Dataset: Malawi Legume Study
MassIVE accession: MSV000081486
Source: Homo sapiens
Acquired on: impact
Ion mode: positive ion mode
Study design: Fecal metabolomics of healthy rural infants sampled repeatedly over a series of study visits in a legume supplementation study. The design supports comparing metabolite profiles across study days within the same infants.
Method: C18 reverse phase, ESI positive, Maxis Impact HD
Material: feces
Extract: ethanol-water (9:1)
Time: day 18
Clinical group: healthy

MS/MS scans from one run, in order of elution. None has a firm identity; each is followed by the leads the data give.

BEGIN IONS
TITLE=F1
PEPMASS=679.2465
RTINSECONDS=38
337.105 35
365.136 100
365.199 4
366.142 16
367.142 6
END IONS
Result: No annotation.

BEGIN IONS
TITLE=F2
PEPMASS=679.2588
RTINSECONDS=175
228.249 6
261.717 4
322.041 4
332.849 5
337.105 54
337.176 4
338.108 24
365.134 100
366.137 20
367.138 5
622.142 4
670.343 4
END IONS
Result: Ranked ion formulas (unconfirmed): C26H48O18P+ (72% of fragment height).

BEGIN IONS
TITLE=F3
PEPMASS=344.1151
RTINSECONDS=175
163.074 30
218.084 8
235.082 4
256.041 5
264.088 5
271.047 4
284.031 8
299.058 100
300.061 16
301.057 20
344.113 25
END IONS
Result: Likely metal adduct ion. Confidence 0.67.

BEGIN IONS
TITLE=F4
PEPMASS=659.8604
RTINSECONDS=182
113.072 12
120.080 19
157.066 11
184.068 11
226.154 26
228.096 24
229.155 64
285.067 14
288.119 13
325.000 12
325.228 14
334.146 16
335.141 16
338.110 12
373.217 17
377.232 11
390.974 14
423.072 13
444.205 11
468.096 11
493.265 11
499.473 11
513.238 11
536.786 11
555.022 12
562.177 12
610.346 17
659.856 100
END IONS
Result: By mass alone: 120.080 C8H10N+, 113.072 C5H9N2O+.

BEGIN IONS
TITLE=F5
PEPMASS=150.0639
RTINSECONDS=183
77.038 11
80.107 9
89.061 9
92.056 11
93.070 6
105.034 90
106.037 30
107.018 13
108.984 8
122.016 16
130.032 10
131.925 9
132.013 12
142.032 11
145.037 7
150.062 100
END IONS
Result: Not annotated.

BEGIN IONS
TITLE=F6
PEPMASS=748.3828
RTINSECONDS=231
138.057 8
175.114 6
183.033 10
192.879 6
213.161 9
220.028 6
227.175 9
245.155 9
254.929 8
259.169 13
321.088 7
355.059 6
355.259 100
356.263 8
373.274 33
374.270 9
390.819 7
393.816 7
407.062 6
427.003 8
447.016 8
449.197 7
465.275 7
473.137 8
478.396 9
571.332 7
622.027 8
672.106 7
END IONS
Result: Ion formula probably C36H59O16+. What was isolated is the M+1 isotope of that ion.

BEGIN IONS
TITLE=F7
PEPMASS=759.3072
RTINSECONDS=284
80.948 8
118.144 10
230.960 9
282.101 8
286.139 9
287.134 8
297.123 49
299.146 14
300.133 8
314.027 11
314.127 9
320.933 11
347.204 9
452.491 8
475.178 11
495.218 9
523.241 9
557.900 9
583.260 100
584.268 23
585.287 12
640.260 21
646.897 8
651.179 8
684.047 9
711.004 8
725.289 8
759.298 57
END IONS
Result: Ranked ion formulas (unconfirmed): C33H52NaO18+ (84% of fragment height).

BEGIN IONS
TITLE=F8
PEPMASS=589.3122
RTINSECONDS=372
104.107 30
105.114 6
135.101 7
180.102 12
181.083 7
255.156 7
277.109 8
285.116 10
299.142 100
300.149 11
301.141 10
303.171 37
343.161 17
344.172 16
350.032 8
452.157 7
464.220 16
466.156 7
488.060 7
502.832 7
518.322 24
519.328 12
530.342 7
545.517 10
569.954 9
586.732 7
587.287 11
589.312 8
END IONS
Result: By mass alone: 135.101 C6H15O3+, 105.114 C3H13N4+, 104.107 C5H14NO+.

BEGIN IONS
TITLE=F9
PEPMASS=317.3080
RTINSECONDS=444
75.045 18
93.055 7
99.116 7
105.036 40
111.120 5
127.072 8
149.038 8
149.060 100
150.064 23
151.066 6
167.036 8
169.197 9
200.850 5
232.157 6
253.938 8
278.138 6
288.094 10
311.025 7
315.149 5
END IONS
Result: Ion formula C19H41O3+; adduct and structure open. This scan alone may not settle the call.

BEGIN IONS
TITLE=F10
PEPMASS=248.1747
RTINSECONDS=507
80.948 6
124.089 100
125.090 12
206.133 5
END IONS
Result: Ion formula probably C16H23O2+. What was isolated is the M+1 isotope of that ion. Confidence 0.66.
